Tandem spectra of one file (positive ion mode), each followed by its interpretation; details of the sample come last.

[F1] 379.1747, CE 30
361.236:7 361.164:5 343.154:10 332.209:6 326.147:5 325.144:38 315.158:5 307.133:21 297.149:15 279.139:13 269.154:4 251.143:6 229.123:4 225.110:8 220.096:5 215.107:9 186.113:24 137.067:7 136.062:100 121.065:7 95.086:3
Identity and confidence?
Best ion formula, uncertain: C20H27O7+. Eluted at 224 s.

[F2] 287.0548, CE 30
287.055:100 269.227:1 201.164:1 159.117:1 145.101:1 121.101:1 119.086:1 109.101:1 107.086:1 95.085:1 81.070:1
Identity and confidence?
Best ion formula, uncertain: C15H11O6+. Another ion of the same compound would help confirm this. Eluted at 224 s.

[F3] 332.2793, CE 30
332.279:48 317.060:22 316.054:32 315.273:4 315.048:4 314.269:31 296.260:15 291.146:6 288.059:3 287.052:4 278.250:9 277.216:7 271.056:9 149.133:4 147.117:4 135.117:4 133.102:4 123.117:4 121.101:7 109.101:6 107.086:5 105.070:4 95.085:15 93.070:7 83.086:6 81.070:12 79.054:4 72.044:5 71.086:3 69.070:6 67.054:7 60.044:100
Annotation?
Ion C18H38NO4+, likely [M+H]+ of C18H37NO4; structure open. The spectrum may be mixed. Eluted at 225 s.
Chance of each structure for C18H37NO4 [M+H]+: OCC(O)CCCCCCCCCCC1CCC(O)C(CO)N1: 15%; batzellaside A, CCCCCCCCCCC(O)CC1CC(O)C(O)C(CO)N1: 3%; none of these: 82%
Fragment ions: 60.044 = C2H6NO+; 67.054 = C5H7+; 69.070 = C5H9+; 72.044 = C3H6NO+; 79.054 = C6H7+; 81.070 = C6H9+; 83.086 = C6H11+; 93.070 = C7H9+; 95.085 = C7H11+; 107.086 = C8H11+; 109.101 = C8H13+; 121.101 = C9H13+; 133.102 = C10H13+; 135.117 = C10H15+; 314.269 = C18H36NO3+; 332.279 = C18H38NO4+ precursor

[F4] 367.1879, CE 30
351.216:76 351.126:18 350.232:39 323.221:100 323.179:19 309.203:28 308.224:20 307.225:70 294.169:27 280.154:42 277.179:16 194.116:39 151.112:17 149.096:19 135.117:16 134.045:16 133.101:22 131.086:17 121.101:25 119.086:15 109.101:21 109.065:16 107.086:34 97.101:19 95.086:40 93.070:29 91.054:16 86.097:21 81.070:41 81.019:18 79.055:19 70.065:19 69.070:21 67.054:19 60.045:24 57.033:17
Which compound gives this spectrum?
Low-mass fragments fit 151.112 C10H15O+, 149.096 C10H13O+, 135.117 C10H15+, 133.101 C10H13+, 131.086 C10H11+, 121.101 C9H13+, 109.101 C8H13+, 109.065 C7H9O+, 107.086 C8H11+, 97.101 C7H13+, 95.086 C7H11+, 93.070 C7H9+, 91.054 C7H7+, 86.097 C5H12N+, 81.070 C6H9+, 79.055 C6H7+, 70.065 C4H8N+, 69.070 C5H9+, 67.054 C5H7+, 60.045 C2H6NO+, 57.033 C3H5O+. Often a marker: 91.054 (benzyl or tropylium), 86.097 (leucine or isoleucine immonium), 70.065 (proline immonium); isomers are possible. Eluted at 225 s.

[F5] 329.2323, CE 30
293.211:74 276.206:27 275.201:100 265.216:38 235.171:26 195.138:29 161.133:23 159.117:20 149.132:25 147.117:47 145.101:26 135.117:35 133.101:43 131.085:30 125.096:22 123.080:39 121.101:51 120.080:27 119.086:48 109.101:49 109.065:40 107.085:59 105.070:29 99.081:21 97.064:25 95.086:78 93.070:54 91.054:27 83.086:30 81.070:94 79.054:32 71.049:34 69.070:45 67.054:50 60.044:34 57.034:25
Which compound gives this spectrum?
Neutral losses: 2 H2O to 293.211, 3 H2O to 275.201, CH2O2 + H2O to 265.216. Low-mass fragments fit 149.132 C11H17+, 135.117 C10H15+, 125.096 C8H13O+, 123.080 C8H11O+, 121.101 C9H13+, 119.086 C9H11+, 109.101 C8H13+, 109.065 C7H9O+, 107.085 C8H11+, 105.070 C8H9+, 99.081 C6H11O+, 97.064 C6H9O+, 95.086 C7H11+, 93.070 C7H9+, 91.054 C7H7+, 83.086 C6H11+, 81.070 C6H9+, 79.054 C6H7+, 71.049 C4H7O+, 69.070 C5H9+, 67.054 C5H7+, 60.044 C2H6NO+, 57.034 C3H5O+. Often a marker: 91.054 (benzyl or tropylium); isomers are possible. Eluted at 225 s.

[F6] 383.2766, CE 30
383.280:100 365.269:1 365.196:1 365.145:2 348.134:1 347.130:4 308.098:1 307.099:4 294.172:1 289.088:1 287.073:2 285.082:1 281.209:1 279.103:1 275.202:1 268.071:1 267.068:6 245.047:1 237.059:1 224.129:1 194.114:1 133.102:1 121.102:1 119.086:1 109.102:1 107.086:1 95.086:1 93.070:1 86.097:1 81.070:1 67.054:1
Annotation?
Low-mass fragments fit 133.102 C10H13+, 121.102 C9H13+, 119.086 C9H11+, 109.102 C8H13+, 107.086 C8H11+, 95.086 C7H11+, 93.070 C7H9+, 86.097 C5H12N+, 81.070 C6H9+, 67.054 C5H7+. Eluted at 225 s.

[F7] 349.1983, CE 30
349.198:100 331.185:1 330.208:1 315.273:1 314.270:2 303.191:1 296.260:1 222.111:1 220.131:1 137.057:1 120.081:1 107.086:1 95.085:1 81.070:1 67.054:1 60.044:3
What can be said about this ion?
Low-mass fragments fit 120.081 C8H10N+, 107.086 C8H11+, 95.085 C7H11+, 81.070 C6H9+, 67.054 C5H7+, 60.044 C2H6NO+. Often a marker: 120.081 (phenylalanine immonium); isomers are possible. Eluted at 226 s.

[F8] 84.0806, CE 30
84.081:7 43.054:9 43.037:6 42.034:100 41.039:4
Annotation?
Ion C5H10N+, likely [M+H]+ of C5H9N; structure open. Eluted at 226 s.
Chance of each structure for C5H9N [M+H]+: Isovaleronitrile, CC(C)CC#N: 32%; none of these: 68%
Fragment ions: 41.039 = C3H5+; 42.034 = C2H4N+; 43.054 = C3H7+; 84.081 = C5H10N+ precursor

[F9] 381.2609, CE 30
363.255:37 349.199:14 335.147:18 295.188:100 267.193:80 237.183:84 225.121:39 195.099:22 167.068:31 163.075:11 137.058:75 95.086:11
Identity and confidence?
Candidate ion formulas, none certain: C20H38NaO5+ (73% of fragment height). Low-mass fragments fit 95.086 C7H11+. Eluted at 227 s.

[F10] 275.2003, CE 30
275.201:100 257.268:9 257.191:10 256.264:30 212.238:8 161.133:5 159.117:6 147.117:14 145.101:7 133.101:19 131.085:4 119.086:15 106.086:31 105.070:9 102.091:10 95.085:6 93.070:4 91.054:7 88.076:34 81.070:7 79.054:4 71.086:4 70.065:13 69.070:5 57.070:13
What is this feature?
Low-mass fragments fit 161.133 C12H17+, 159.117 C12H15+, 147.117 C11H15+, 145.101 C11H13+, 133.101 C10H13+, 131.085 C10H11+, 119.086 C9H11+, 105.070 C8H9+, 95.085 C7H11+, 93.070 C7H9+, 91.054 C7H7+, 81.070 C6H9+, 79.054 C6H7+, 71.086 C5H11+, 70.065 C4H8N+, 69.070 C5H9+, 57.070 C4H9+. Often a marker: 91.054 (benzyl or tropylium), 70.065 (proline immonium); isomers are possible. The spectrum may be mixed. Eluted at 227 s.

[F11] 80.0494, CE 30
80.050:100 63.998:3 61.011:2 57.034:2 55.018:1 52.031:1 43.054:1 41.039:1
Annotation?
Best ion formula, uncertain: C5H6N+. Eluted at 227 s.

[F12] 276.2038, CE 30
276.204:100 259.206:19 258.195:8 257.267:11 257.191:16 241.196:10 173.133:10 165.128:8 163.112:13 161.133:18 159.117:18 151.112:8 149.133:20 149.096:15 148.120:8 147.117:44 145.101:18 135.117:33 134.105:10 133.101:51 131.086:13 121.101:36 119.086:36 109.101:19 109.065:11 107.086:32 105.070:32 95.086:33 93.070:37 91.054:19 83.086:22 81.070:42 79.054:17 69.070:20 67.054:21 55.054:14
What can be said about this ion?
Neutral losses: H2O to 258.195. Low-mass fragments fit 165.128 C11H17O+, 151.112 C10H15O+, 149.133 C11H17+, 135.117 C10H15+, 121.101 C9H13+, 109.101 C8H13+, 109.065 C7H9O+, 107.086 C8H11+, 95.086 C7H11+, 93.070 C7H9+, 83.086 C6H11+, 81.070 C6H9+, 79.054 C6H7+, 69.070 C5H9+, 67.054 C5H7+, 55.054 C4H7+. Eluted at 229 s.

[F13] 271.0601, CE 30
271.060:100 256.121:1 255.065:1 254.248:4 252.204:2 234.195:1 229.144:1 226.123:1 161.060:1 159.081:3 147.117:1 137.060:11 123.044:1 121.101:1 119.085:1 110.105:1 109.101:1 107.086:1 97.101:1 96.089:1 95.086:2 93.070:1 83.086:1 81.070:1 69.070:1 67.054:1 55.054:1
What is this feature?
Ion formula C15H11O5+; adduct and structure open. This scan alone may not settle the call. Eluted at 230 s.

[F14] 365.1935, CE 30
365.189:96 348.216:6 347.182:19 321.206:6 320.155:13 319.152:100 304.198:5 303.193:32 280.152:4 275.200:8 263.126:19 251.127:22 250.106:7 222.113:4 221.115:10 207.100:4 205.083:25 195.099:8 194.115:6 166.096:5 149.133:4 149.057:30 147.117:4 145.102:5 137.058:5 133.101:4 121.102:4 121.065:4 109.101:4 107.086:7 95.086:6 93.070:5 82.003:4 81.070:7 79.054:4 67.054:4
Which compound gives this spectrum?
Candidate ion formulas, none certain: C18H30NaO6+ (73% of fragment height). Neutral losses: C2H6O to 319.152. Low-mass fragments fit 145.102 C11H13+, 107.086 C8H11+, 95.086 C7H11+, 81.070 C6H9+. The spectrum may be mixed. Eluted at 230 s.

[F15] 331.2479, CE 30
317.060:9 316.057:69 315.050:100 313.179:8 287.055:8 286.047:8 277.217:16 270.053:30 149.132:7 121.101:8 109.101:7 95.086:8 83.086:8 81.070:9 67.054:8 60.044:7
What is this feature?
Ion formula C18H35O5+; adduct and structure open. Another ion of the same compound would help confirm this. The spectrum may be mixed. Eluted at 230 s.

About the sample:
Organism: Medicago sativa (alfalfa silage)
Acquired on: Thermo Orbitrap Exploris 120
Treatment: no inoculation (water spray control)
Material: alfalfa silage
Method: positive mode
Sample metadata: sample source: CK Silage; factor: No inoculation
Title: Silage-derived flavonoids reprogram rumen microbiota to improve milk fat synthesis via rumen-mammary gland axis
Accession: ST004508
